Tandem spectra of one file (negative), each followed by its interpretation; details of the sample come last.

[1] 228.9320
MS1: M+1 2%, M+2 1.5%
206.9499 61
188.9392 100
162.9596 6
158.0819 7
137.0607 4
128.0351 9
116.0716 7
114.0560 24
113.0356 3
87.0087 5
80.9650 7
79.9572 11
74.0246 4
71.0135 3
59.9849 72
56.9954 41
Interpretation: No confident match or formula. Observed at 12.1 min. Collision energy 77.

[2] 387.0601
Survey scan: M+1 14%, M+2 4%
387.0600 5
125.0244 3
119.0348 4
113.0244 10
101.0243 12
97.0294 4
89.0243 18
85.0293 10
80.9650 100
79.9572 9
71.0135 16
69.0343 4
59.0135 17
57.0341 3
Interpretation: Ion C12H19O12S-, likely [M-H]- of C12H20O12S; structure open. Estimated probability 0.88. Observed at 12.1 min. Collision energy 77.
Peak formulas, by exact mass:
  59.0135 C2H3O2-
  71.0135 C3H3O2-
  80.9650 HO3S-
  85.0293 C4H5O2-
  89.0243 C3H5O3-
  101.0243 C4H5O3-
  113.0244 C5H5O3-
  119.0348 C4H7O4-
  387.0600 precursor

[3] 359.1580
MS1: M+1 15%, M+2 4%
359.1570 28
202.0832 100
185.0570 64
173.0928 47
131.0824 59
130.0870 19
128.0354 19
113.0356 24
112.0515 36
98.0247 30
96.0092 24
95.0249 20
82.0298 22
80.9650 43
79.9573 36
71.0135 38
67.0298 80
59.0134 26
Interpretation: Fragments with one fitting formula: 173.0928 C7H13N2O3-, 131.0824 C5H11N2O2-, 130.0870 C6H12NO2-, 128.0354 C5H6NO3-, 113.0356 C4H5N2O2-, 112.0515 C4H6N3O-, 98.0247 C4H4NO2-, 96.0092 C4H2NO2-, 95.0249 C4H3N2O-, 82.0298 C4H4NO-, 71.0135 C3H3O2-, 67.0298 C3H3N2-, 59.0134 C2H3O2-. Observed at 12.1 min. Collision energy 77.

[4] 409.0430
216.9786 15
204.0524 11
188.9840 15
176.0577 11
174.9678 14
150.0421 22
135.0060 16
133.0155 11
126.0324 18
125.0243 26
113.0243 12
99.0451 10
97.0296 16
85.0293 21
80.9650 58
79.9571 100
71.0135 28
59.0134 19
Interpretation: Ion C12H18NaO12S-, likely [M+Na-2H]- of C12H20O12S; structure open. Another ion of the same compound would help confirm this. Estimated probability 0.78. Observed at 12.1 min. Collision energy 77.
Peak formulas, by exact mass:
  59.0134 C2H3O2-
  71.0135 C3H3O2-
  80.9650 HO3S-
  85.0293 C4H5O2-
  97.0296 C5H5O2-
  99.0451 C5H7O2-
  113.0243 C5H5O3-
  125.0243 C6H5O3-
  126.0324 C6H6O3-•
  135.0060 C5H4NaO3-
  174.9678 C3H4NaO5S-
  188.9840 C4H6NaO5S-
  216.9786 C5H6NaO6S-

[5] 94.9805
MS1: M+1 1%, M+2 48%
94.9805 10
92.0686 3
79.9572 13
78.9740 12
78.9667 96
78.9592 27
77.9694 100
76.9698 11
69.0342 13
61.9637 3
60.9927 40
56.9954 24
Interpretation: Likely inorganic or metal-containing ion. Estimated probability 0.80. Observed at 12.1 min. Collision energy 77.

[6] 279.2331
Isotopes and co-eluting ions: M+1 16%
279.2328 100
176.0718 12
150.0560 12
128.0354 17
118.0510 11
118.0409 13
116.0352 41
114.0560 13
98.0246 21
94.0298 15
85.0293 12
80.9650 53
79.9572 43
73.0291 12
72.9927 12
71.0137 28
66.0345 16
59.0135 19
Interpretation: Ion C18H31O2-, likely [M-H]- of C18H32O2; structure open. Some main peaks are unassigned, so the spectrum may be mixed. Observed at 12.1 min. Collision energy 77.

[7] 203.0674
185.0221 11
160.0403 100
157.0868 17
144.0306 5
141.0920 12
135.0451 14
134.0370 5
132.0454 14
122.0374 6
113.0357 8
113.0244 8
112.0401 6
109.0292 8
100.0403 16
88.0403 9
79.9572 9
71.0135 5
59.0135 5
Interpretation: Fragments with one fitting formula: 113.0357 C4H5N2O2-, 113.0244 C5H5O3-, 112.0401 C5H6NO2-, 109.0292 C6H5O2-, 100.0403 C4H6NO2-, 88.0403 C3H6NO2-, 71.0135 C3H3O2-, 59.0135 C2H3O2-. The spectrum may be mixed. Observed at 12.1 min. Collision energy 77.

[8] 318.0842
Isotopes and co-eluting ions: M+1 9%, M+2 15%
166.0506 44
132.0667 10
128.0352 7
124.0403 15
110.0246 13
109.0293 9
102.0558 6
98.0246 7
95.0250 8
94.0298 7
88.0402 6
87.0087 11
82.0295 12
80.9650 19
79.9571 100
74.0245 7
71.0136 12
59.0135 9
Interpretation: Formula candidates: C13H20NO4S2- (93% of fragment height). Top candidate: [M-H]- of C13H21NO4S2. If C13H20NO4S2-: main product ions: 166.0506 C8H8NO3-, 132.0667 C5H10NO3-, 128.0352 C5H6NO3-, 124.0403 C6H6NO2-, 110.0246 C5H4NO2-, 109.0293 C6H5O2-, 102.0558 C4H8NO2-, 98.0246 C4H4NO2-, 94.0298 C5H4NO-, 88.0402 C3H6NO2-, 87.0087 C3H3O3-, 82.0295 C4H4NO-, 80.9650 HO3S-, 74.0245 C2H4NO2-, 71.0136 C3H3O2-, 59.0135 C2H3O2-. Observed at 12.1 min. Collision energy 77.

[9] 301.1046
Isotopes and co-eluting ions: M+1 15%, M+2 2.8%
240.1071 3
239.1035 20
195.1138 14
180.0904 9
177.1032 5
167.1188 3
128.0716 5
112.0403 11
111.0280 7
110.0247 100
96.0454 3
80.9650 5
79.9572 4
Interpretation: Ion C12H17N2O7-, likely [M-H]- of C12H18N2O7; structure open. Estimated probability 0.87. Observed at 12.1 min. Collision energy 77.
Peak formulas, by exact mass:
  110.0247 C5H4NO2-
  112.0403 C5H6NO2-
  128.0716 C6H10NO2-
  177.1032 C10H13N2O-
  195.1138 C10H15N2O2-
  239.1035 C11H15N2O4-
Chance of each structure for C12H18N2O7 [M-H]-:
  NC(CCCCN1C(=O)CC(O)(CC(=O)O)C1=O)C(=O)O: 18%
  NCCCCC1OC(=O)CC2(O)CC(=O)OC1(N)OC2=O: 3%
  none of these: 79%

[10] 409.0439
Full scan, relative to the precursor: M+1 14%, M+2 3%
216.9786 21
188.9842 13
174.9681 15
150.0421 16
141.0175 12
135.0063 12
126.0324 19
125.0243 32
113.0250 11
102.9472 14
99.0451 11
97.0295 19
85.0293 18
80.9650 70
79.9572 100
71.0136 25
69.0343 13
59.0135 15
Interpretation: Ion formula probably C12H18NaO12S-. Another ion of the same compound would help confirm this. Estimated probability 0.55. Observed at 12.2 min. Collision energy 77.
Peak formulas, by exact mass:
  59.0135 C2H3O2-
  69.0343 C4H5O-
  71.0136 C3H3O2-
  80.9650 HO3S-
  85.0293 C4H5O2-
  97.0295 C5H5O2-
  99.0451 C5H7O2-
  102.9472 NaO3S-
  113.0250 C5H5O3-
  125.0243 C6H5O3-
  126.0324 C6H6O3-•
  135.0063 C5H4NaO3-
  141.0175 C4H6NaO4-
  174.9681 C3H4NaO5S-
  188.9842 C4H6NaO5S-
  216.9786 C5H6NaO6S-

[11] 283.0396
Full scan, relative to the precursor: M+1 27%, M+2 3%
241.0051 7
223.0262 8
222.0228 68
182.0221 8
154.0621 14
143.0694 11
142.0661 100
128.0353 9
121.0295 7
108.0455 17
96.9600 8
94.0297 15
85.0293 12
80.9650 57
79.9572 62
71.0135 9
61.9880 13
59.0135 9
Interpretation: Formula candidates: C11H11N2O5S- (88% of fragment height). If C11H11N2O5S-: assigned ions: 222.0228 C10H8NO3S-, 142.0661 C10H8N-, 128.0353 C5H6NO3-, 121.0295 C7H5O2-, 108.0455 C6H6NO-, 96.9600 HO4S-, 94.0297 C5H4NO-, 85.0293 C4H5O2-, 80.9650 HO3S-, 71.0135 C3H3O2-, 59.0135 C2H3O2-. Observed at 12.2 min. Collision energy 77.

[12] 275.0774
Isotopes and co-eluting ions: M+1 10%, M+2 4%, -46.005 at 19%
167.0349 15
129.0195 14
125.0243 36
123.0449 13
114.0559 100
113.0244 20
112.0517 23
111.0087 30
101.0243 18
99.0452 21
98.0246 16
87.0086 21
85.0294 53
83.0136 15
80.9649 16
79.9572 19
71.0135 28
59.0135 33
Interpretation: Ion formula probably C11H15O8-. Another ion of the same compound would help confirm this. Estimated probability 0.88. Observed at 12.2 min. Collision energy 77.
Peak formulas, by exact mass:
  59.0135 C2H3O2-
  71.0135 C3H3O2-
  83.0136 C4H3O2-
  85.0294 C4H5O2-
  87.0086 C3H3O3-
  99.0452 C5H7O2-
  101.0243 C4H5O3-
  111.0087 C5H3O3-
  113.0244 C5H5O3-
  123.0449 C7H7O2-
  125.0243 C6H5O3-
  129.0195 C5H5O4-
  167.0349 C8H7O4-

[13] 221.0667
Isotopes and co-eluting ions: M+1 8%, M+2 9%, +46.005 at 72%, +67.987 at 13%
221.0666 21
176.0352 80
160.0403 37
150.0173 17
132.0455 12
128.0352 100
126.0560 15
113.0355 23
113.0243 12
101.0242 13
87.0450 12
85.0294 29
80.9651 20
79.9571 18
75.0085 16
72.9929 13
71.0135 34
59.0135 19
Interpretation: Ion formula probably C8H13O7-. The call may need more than this one scan. Some main peaks are unassigned, so the spectrum may be mixed. Observed at 12.2 min. Collision energy 77.

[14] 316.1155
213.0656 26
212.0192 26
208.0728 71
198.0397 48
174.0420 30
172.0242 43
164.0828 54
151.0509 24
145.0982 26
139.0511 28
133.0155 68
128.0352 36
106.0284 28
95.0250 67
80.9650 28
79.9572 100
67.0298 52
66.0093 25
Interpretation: Fragments with one fitting formula: 174.0420 C7H4N5O-, 145.0982 C6H13N2O2-, 139.0511 C6H7N2O2-, 128.0352 C5H6NO3-, 95.0250 C4H3N2O-, 67.0298 C3H3N2-. The spectrum may be mixed. Observed at 12.2 min. Collision energy 77.

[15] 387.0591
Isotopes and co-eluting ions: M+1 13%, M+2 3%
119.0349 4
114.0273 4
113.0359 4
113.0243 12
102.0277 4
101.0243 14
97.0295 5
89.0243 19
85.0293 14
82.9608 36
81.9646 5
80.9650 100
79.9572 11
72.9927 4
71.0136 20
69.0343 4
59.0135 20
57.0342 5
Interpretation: Ion C12H19O12S-, likely [M-H]- of C12H20O12S; structure open. Estimated probability 0.86. Observed at 12.2 min. Collision energy 77.
Peak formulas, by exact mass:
  57.0342 C3H5O-
  59.0135 C2H3O2-
  69.0343 C4H5O-
  71.0136 C3H3O2-
  80.9650 HO3S-
  85.0293 C4H5O2-
  89.0243 C3H5O3-
  97.0295 C5H5O2-
  101.0243 C4H5O3-
  113.0243 C5H5O3-

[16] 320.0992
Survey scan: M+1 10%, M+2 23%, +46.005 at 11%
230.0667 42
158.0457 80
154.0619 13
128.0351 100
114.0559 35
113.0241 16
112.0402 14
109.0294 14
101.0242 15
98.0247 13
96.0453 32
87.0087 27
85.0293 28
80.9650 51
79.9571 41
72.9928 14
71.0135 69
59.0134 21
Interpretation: Formula candidates: C13H22NO4S2- (97% of fragment height); C12H18NO9- (84% of fragment height). Top candidate: [M-H]- of C13H23NO4S2. If C13H22NO4S2-: fragments: 230.0667 C10H16NOS2-, 158.0457 C6H8NO4-, 128.0351 C5H6NO3-, 114.0559 C5H8NO2-, 113.0241 C5H5O3-, 112.0402 C5H6NO2-, 109.0294 C6H5O2-, 101.0242 C4H5O3-, 98.0247 C4H4NO2-, 96.0453 C5H6NO-, 87.0087 C3H3O3-, 85.0293 C4H5O2-, 80.9650 HO3S-, 72.9928 C2HO3-, 71.0135 C3H3O2-, 59.0134 C2H3O2-. Observed at 12.2 min. Collision energy 77.

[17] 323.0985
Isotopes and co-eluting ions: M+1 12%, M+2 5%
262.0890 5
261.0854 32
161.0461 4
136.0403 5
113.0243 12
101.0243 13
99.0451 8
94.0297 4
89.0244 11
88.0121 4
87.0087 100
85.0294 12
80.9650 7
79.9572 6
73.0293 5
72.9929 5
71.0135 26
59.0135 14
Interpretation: Ion formula probably C12H19O10-. Estimated probability 0.77. Observed at 12.2 min. Collision energy 77.
Peak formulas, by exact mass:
  59.0135 C2H3O2-
  71.0135 C3H3O2-
  72.9929 C2HO3-
  73.0293 C3H5O2-
  85.0294 C4H5O2-
  87.0087 C3H3O3-
  89.0244 C3H5O3-
  99.0451 C5H7O2-
  101.0243 C4H5O3-
  113.0243 C5H5O3-
  161.0461 C6H9O5-

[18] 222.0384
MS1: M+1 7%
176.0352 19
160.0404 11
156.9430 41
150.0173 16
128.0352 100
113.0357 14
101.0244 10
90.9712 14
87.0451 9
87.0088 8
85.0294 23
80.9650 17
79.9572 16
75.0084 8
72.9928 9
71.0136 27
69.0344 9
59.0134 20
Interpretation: Fragments with one fitting formula: 128.0352 C5H6NO3-, 113.0357 C4H5N2O2-, 101.0244 C4H5O3-, 87.0451 C4H7O2-, 87.0088 C3H3O3-, 85.0294 C4H5O2-, 75.0084 C2H3O3-, 72.9928 C2HO3-, 71.0136 C3H3O2-, 69.0344 C4H5O-, 59.0134 C2H3O2-. Observed at 12.3 min. Collision energy 77.

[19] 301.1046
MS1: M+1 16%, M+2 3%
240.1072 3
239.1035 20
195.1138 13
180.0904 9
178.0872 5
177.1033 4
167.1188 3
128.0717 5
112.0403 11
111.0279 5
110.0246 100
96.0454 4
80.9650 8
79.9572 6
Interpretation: Ion C12H17N2O7-, likely [M-H]- of C12H18N2O7; structure open. Estimated probability 0.87. Observed at 12.3 min. Collision energy 77.
Peak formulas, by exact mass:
  110.0246 C5H4NO2-
  112.0403 C5H6NO2-
  128.0717 C6H10NO2-
  177.1033 C10H13N2O-
  178.0872 C10H12NO2-
  195.1138 C10H15N2O2-
  239.1035 C11H15N2O4-
Chance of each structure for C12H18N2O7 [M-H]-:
  NC(CCCCN1C(=O)CC(O)(CC(=O)O)C1=O)C(=O)O: 18%
  NCCCCC1OC(=O)CC2(O)CC(=O)OC1(N)OC2=O: 3%
  none of these: 79%

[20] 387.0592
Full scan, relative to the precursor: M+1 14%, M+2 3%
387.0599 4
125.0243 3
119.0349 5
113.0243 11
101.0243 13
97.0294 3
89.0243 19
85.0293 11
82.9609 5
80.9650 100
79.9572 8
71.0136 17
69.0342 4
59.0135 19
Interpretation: Ion C12H19O12S-, likely [M-H]- of C12H20O12S; structure open. Estimated probability 0.88. Observed at 12.3 min. Collision energy 77.
Peak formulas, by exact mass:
  59.0135 C2H3O2-
  71.0136 C3H3O2-
  80.9650 HO3S-
  85.0293 C4H5O2-
  89.0243 C3H5O3-
  101.0243 C4H5O3-
  113.0243 C5H5O3-
  119.0349 C4H7O4-
  387.0599 precursor

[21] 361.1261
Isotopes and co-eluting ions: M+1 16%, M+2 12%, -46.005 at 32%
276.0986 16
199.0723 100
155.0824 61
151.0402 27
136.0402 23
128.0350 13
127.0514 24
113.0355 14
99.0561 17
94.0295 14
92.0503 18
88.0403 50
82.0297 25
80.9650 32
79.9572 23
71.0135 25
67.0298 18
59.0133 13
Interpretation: Formula candidates: C15H25N2O4S2- (96% of fragment height); C15H17N6O5- (86% of fragment height). If C15H25N2O4S2-: fragments: 199.0723 C8H11N2O4-, 155.0824 C7H11N2O2-, 151.0402 C8H7O3-, 136.0402 C7H6NO2-, 128.0350 C5H6NO3-, 127.0514 C5H7N2O2-, 113.0355 C4H5N2O2-, 99.0561 C4H7N2O-, 94.0295 C5H4NO-, 92.0503 C6H6N-, 88.0403 C3H6NO2-, 82.0297 C4H4NO-, 80.9650 HO3S-, 71.0135 C3H3O2-, 67.0298 C3H3N2-, 59.0133 C2H3O2-. Observed at 12.3 min. Collision energy 77.

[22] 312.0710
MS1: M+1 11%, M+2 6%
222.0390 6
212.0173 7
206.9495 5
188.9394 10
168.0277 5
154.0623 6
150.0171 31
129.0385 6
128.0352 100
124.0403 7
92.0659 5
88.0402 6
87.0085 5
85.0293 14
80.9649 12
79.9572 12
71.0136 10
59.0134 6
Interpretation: Ion formula probably C11H15NNaO8-. Another ion of the same compound would help confirm this. Estimated probability 0.66. Observed at 12.3 min. Collision energy 77.
Peak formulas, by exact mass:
  59.0134 C2H3O2-
  71.0136 C3H3O2-
  85.0293 C4H5O2-
  87.0085 C3H3O3-
  88.0402 C3H6NO2-
  124.0403 C6H6NO2-
  128.0352 C5H6NO3-
  150.0171 C5H5NNaO3-
  168.0277 C5H7NNaO4-
  212.0173 C6H7NNaO6-
  222.0390 C8H9NNaO5-

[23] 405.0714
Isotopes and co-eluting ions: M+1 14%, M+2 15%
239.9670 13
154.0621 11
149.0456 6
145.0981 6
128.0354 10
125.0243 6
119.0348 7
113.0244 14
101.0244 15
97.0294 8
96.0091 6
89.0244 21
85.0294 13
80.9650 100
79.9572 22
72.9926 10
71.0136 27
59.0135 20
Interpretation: Precursor loses C12H20O10 to 80.9650. Fragments with one fitting formula: 154.0621 C6H8N3O2-, 149.0456 C5H9O5-, 145.0981 C6H13N2O2-, 128.0354 C5H6NO3-, 125.0243 C6H5O3-, 119.0348 C4H7O4-, 113.0244 C5H5O3-, 101.0244 C4H5O3-, 97.0294 C5H5O2-, 96.0091 C4H2NO2-, 89.0244 C3H5O3-, 85.0294 C4H5O2-, 72.9926 C2HO3-, 71.0136 C3H3O2-, 59.0135 C2H3O2-. Commonly read as 89.0244 (lactate), though other structures fit. Formula candidates: C13H17N4O9S- (92% of fragment height). Observed at 12.3 min. Collision energy 77.

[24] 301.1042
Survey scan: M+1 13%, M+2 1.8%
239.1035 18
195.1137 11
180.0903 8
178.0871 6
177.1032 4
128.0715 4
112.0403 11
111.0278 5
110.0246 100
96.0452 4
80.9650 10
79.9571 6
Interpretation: Ion C12H17N2O7-, likely [M-H]- of C12H18N2O7; structure open. Estimated probability 0.87. Observed at 12.3 min. Collision energy 77.
Peak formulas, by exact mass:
  110.0246 C5H4NO2-
  112.0403 C5H6NO2-
  128.0715 C6H10NO2-
  177.1032 C10H13N2O-
  178.0871 C10H12NO2-
  195.1137 C10H15N2O2-
  239.1035 C11H15N2O4-
Chance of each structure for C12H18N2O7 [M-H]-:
  NC(CCCCN1C(=O)CC(O)(CC(=O)O)C1=O)C(=O)O: 18%
  NCCCCC1OC(=O)CC2(O)CC(=O)OC1(N)OC2=O: 3%
  none of these: 79%

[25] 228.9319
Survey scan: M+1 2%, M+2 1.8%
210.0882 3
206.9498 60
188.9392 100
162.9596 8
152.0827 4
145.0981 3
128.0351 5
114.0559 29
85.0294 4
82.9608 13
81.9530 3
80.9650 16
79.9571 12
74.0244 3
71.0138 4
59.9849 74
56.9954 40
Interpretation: Not annotated. Observed at 12.3 min. Collision energy 77.

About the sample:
Source given for the study: Mus musculus
MS platform: Thermo Q Exactive Orbitrap
Sample: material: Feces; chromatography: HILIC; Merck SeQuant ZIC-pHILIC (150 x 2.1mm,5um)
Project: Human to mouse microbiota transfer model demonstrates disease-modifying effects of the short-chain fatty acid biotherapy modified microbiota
